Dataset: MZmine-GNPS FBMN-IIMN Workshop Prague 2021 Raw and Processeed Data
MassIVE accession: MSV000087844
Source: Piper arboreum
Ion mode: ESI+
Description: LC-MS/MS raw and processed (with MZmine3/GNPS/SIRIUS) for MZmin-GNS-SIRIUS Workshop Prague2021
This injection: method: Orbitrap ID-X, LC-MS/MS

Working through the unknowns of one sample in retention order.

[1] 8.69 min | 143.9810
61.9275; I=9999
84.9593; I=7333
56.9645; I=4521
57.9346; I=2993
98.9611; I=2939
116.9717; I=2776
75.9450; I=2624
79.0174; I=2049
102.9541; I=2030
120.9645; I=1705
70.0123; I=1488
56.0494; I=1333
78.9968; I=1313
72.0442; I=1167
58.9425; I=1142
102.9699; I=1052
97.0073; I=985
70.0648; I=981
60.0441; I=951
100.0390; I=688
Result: Reads as inorganic or metal-containing ion. Estimated probability 0.80.

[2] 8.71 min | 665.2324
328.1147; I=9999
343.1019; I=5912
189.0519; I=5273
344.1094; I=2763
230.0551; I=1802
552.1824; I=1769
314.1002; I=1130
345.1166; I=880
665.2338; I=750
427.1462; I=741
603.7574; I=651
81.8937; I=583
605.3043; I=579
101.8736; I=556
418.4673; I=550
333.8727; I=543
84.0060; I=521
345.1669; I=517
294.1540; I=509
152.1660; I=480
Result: Tentative formulas, best first: C32H38N2NaO12+ (77% of fragment height). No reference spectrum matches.

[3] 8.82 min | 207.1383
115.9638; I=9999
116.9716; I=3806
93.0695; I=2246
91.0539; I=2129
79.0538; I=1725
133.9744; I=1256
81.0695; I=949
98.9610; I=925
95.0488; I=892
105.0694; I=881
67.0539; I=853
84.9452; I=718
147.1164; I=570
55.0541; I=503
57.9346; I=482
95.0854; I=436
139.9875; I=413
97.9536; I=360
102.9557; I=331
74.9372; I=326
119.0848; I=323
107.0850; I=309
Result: Tentative composition C13H19O2+. Some main peaks are unassigned, so the spectrum may be mixed.

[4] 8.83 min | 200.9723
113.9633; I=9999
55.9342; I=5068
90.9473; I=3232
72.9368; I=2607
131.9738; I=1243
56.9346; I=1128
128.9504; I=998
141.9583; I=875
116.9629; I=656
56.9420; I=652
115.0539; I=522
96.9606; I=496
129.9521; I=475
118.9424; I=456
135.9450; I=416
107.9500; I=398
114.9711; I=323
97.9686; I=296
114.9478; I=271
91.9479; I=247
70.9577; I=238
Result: Reads as inorganic or metal-containing ion. Estimated probability 0.80.

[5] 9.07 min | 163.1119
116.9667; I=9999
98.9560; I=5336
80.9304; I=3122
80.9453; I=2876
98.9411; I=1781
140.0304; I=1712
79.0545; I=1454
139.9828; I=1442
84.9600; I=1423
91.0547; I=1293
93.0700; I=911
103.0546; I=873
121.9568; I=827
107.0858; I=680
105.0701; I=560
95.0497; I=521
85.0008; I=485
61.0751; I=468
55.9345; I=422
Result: Tentative composition C11H15O+. Some main peaks are unassigned, so the spectrum may be mixed.

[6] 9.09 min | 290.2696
243.2514; I=9999
88.0753; I=5869 C4H10NO+
74.0597; I=2605 C3H8NO+
58.0649; I=2088 C3H8N+
57.0696; I=1728 C4H9+
89.0787; I=1525
118.0860; I=1468 C5H12NO2+ loss of C11H24O
122.0809; I=1278 C4H12NO3+ loss of C12H24
119.0897; I=893
57.0525; I=759
60.0441; I=595 C2H6NO+
86.0595; I=572 C4H8NO+
71.0852; I=559 C5H11+
242.2481; I=534 C15H32NO+ loss of CH4O2
58.0729; I=496
123.0438; I=462
243.2805; I=345
75.0632; I=338
123.0838; I=330
59.0682; I=303
89.0725; I=291
68.0489; I=278
Result: Tentative composition C16H36NO3+. Estimated probability 0.61.
Chance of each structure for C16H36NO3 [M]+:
dodecyl-hydroxy-bis(2-hydroxyethyl)azanium, CCCCCCCCCCCC[N+](O)(CCO)CCO (0.30)
something else (0.70)

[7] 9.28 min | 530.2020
167.0702; I=9999 C9H11O3+
209.0807; I=9813 C11H13O4+
177.0546; I=1084 C10H9O3+
194.0577; I=587
148.0517; I=349
409.0592; I=303
Result: Tentative composition C27H32NO10+. Estimated probability 0.70.

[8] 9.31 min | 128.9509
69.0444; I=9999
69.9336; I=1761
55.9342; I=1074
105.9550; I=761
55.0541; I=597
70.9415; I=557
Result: No confident formula. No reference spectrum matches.

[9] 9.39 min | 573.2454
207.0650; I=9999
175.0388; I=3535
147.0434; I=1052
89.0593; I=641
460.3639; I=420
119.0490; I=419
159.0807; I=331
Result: Low-mass fragments fit 89.0593 C4H9O2+. Tentative formulas, best first: C29H37N2O10+ (86% of fragment height). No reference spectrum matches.

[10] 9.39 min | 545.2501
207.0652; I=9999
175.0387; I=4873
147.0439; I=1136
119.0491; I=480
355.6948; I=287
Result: Tentative formulas, best first: C28H37N2O9+ (93% of fragment height). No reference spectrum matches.

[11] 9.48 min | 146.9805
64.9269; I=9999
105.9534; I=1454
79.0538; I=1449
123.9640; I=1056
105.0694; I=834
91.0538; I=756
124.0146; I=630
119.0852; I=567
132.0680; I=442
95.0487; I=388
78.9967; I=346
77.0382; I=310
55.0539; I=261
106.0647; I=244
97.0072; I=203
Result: No confident formula. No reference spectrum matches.

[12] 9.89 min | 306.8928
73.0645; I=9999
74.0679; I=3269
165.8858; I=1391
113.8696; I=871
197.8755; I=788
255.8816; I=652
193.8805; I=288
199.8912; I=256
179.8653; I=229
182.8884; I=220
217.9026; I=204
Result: Reads as inorganic or metal-containing ion. Estimated probability 0.80.

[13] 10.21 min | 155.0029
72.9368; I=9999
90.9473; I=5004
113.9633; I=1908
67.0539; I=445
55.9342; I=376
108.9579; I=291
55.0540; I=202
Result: Reads as inorganic or metal-containing ion. Estimated probability 0.80.

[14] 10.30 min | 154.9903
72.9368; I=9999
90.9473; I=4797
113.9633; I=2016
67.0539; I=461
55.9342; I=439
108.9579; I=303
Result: Reads as inorganic or metal-containing ion. Estimated probability 0.80.

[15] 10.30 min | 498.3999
89.0595; I=9999 C4H9O2+
133.0858; I=4062 C6H13O3+
195.1232; I=965
177.1111; I=756 C8H17O4+
151.0958; I=708 C6H15O4+
123.8911; I=625
81.9997; I=604
Result: Tentative composition C25H56NO8+. Estimated probability 0.67.
Chance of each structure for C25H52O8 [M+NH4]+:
OCCCCCCCCCCCCCOCCOCCOCCOCCOCCOCCO (in silico) (0.09)
CCCCCCCCCCCC(O)COCCOCCOCCOCCOCCOCCO (in silico) (0.03)
something else (0.88)

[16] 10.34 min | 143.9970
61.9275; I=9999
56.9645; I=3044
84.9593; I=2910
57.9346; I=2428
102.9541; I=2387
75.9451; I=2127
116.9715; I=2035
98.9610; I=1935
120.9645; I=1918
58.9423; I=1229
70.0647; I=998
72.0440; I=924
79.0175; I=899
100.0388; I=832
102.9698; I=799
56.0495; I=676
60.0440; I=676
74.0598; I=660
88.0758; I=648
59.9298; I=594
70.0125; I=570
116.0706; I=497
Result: Reads as inorganic or metal-containing ion. Estimated probability 0.80.

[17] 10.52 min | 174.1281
132.0806; I=9999 C9H10N+ loss of C3H6
118.0648; I=6816 C8H8N+ loss of C4H8
55.9342; I=3767
174.1277; I=3696 C12H16N+ precursor
145.0883; I=3161 C10H11N+•
144.0807; I=2976 C10H10N+ loss of C2H6
106.0648; I=2663 C7H8N+ loss of C5H8
91.0540; I=2499 C7H7+ loss of C5H9N
159.1042; I=2428 C11H13N+•
56.9347; I=1669
158.0966; I=1638 C11H12N+ loss of CH4
72.9369; I=1586
71.9291; I=1539
130.0650; I=1511 C9H8N+ loss of C3H8
117.0570; I=1466 C8H7N+•
130.9659; I=1373
57.0698; I=1340 C4H9+ loss of C8H7N
131.0730; I=1337 C9H9N+•
90.9474; I=1086
107.9503; I=648
79.0538; I=556 C6H7+ loss of C6H9N
91.9478; I=523
Result: C12H16N+; most likely C12H15N as [M+H]+. No structure assigned. Estimated probability 0.80.
Chance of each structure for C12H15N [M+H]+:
2,2,4-Trimethyl-1,2-dihydroquinoline, CC1=CC(C)(C)Nc2ccccc21 (0.46)
2,2,3-trimethyl-1H-quinoline, CC1=Cc2ccccc2NC1(C)C (0.06)
something else (0.48)

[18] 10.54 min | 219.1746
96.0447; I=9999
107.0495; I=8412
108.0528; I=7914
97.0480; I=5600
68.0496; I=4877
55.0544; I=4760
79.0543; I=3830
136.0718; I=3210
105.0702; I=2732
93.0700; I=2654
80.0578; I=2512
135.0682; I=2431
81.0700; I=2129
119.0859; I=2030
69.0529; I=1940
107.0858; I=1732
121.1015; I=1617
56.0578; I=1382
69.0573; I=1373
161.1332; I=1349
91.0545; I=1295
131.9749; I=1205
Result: Tentative composition C15H23O+. Some main peaks are unassigned, so the spectrum may be mixed.

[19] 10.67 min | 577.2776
155.0109; I=9999 C3H8O5P+
98.9845; I=4377 H4O4P+
261.2232; I=3506
81.0700; I=2934 C6H9+
95.0858; I=2646 C7H11+
121.1016; I=2499 C9H13+
93.0702; I=2293 C7H9+
107.0859; I=2075 C8H11+
135.1176; I=2070
79.0544; I=1820 C6H7+
109.1016; I=1745 C8H13+
149.1330; I=1633 C11H17+
335.2600; I=1437
133.1019; I=1248
105.0701; I=1205 C8H9+
243.2122; I=1194
147.1172; I=1141 C11H15+
161.1330; I=1133
145.1017; I=1089 C11H13+
173.1335; I=1046
119.0857; I=979 C9H11+
163.1490; I=933
Result: Tentatively the lipid LPI 18:3 (C27H47O12P, [M+H-H2O]+). Another ion of the same compound would help confirm this. Estimated probability 0.53.

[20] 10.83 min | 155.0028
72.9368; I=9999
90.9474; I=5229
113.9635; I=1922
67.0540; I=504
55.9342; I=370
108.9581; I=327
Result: Reads as inorganic or metal-containing ion. Estimated probability 0.80.

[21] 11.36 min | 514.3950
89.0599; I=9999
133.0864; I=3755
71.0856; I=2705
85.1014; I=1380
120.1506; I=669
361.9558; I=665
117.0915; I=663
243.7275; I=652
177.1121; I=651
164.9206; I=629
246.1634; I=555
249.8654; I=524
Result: Low-mass fragments fit 89.0599 C4H9O2+, 85.1014 C6H13+, 71.0856 C5H11+. No confident formula. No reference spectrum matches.

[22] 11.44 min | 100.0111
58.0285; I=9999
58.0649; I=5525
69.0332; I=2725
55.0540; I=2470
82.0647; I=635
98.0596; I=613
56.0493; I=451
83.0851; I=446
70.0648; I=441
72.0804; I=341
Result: No confident formula. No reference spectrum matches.
